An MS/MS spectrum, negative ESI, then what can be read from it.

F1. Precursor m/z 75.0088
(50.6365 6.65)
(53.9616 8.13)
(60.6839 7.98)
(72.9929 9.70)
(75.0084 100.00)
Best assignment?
Ion formula C2H3O3-; adduct and structure open. This scan alone may not settle the call. Elutes at 14.1 min. Energy setting: 35.

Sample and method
Organism or sample type: Homo sapiens
Instrument: Thermo Orbitrap Fusion Lumos Tribrid
Study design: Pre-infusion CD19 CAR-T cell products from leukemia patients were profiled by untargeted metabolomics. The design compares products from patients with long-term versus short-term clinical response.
Sample metadata: clinical group: leukemia; material: pre-infusion CD19 CAR-T cells; method: HILIC negative mode; sample source: CAR-T cells; outcome: Long term responders
Study: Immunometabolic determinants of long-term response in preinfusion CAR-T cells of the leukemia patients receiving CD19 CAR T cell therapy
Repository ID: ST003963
